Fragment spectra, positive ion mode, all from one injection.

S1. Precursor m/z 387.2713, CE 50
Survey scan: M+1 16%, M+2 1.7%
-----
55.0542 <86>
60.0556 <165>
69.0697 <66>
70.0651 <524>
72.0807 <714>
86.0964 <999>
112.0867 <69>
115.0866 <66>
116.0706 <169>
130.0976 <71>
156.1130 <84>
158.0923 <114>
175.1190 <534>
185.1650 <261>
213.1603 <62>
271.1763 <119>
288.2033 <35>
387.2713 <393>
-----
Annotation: Tentatively VIR, CCC(C)C(NC(=O)C(N)C(C)C)C(=O)NC(CCCN=C(N)N)C(=O)O or a related isomer (C17H34N6O4, [M+H]+). Retention time: 9.6 min.
Peak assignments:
55.0542 C4H7+
69.0697 C5H9+
70.0651 C4H8N+
72.0807 C4H10N+
86.0964 C5H12N+
112.0867 C5H10N3+
115.0866 C5H11N2O+
116.0706 C5H10NO2+
130.0976 C5H12N3O+
156.1130 C7H14N3O+
158.0923 C6H12N3O2+
175.1190 C6H15N4O2+
185.1650 C10H21N2O+
213.1603 C11H21N2O2+
271.1763 C12H23N4O3+
387.2713 precursor
Ranked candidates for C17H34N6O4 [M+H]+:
VIR, CCC(C)C(NC(=O)C(N)C(C)C)C(=O)NC(CCCN=C(N)N)C(=O)O 18%
valylleucylarginine, CC(C)CC(NC(=O)C(N)C(C)C)C(=O)NC(CCCN=C(N)N)C(=O)O 10%
none of these 72%

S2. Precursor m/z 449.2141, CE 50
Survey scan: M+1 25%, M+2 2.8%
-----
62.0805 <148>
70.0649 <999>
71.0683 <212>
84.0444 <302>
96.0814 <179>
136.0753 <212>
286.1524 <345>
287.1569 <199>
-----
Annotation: Tentative composition C20H29N6O6+. Retention time: 9.6 min.
Peak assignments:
70.0649 C4H8N+
84.0444 C4H6NO+
96.0814 C6H10N+
136.0753 C8H10NO+
286.1524 C13H22N2O5+•

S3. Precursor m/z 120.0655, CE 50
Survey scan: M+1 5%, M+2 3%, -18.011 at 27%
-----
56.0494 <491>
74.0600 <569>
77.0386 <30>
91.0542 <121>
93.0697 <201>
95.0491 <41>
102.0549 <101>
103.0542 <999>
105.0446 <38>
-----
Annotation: Ion formula C4H10NO3+; adduct and structure open. Retention time: 9.6 min.

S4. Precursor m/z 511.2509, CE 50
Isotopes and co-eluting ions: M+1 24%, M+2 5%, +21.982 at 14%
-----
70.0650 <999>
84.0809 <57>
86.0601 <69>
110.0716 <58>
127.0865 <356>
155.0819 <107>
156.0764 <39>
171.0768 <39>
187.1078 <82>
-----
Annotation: Tentatively CC(NC(=O)C1CCCN1C(=O)CNC(=O)C1CC(O)CN1C(=O)C1CCCN1C(=O)CN)C(=O)O or a related isomer (C22H34N6O8, [M+H]+). Retention time: 9.6 min.
Peak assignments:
70.0650 C4H8N+
84.0809 C5H10N+
86.0601 C4H8NO+
110.0716 C5H8N3+
127.0865 C6H11N2O+
155.0819 C7H11N2O2+
187.1078 C8H15N2O3+
Ranked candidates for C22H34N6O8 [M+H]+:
CC(NC(=O)C1CCCN1C(=O)CNC(=O)C1CC(O)CN1C(=O)C1CCCN1C(=O)CN)C(=O)O 53%
none of these 47%

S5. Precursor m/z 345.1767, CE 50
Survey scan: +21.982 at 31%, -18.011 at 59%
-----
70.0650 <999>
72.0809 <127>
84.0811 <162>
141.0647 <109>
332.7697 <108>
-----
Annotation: [2M+H]+ of C7H12N2O3; probably Glycyl-L-proline, NCC(=O)N1CCCC1C(=O)O or a near isomer. Class: Carboxylic acids and derivatives. Another ion of the same compound would help confirm this. Retention time: 9.6 min.
Peak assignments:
70.0650 C4H8N+
72.0809 C4H10N+
84.0811 C5H10N+

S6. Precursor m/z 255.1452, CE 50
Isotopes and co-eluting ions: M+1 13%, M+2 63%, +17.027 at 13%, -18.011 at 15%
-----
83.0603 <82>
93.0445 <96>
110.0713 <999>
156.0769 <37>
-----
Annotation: [M+H]+ of C11H18N4O3; probably histidyl-dl-valine, CC(C)C(NC(=O)C(N)Cc1cnc[nH]1)C(=O)O or a near isomer. Retention time: 9.6 min.
Peak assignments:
83.0603 C4H7N2+
93.0445 C5H5N2+
110.0713 C5H8N3+
Ranked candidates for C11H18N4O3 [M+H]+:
histidyl-dl-valine, CC(C)C(NC(=O)C(N)Cc1cnc[nH]1)C(=O)O 28%
valylhistidine, CC(C)C(N)C(=O)NC(Cc1cnc[nH]1)C(=O)O 4%
none of these 68%

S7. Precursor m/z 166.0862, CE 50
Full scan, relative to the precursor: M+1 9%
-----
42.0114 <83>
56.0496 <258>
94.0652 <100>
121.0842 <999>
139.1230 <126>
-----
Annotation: Ion formula C9H12NO2+; adduct and structure open. Much of the strong signal is not assigned to this ion. Retention time: 9.6 min.

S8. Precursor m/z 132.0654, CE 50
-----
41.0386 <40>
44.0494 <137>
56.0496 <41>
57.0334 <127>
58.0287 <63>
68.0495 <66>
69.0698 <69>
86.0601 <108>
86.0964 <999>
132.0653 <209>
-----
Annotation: Ion formula C5H10NO3+; adduct and structure open. Much of the strong signal is not assigned to this ion. The spectrum may be mixed. Retention time: 9.6 min.

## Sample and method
Acquired on: Thermo Orbitrap Exploris 240
Run type: pooled QC
Sample: material: Bacterial cells
Data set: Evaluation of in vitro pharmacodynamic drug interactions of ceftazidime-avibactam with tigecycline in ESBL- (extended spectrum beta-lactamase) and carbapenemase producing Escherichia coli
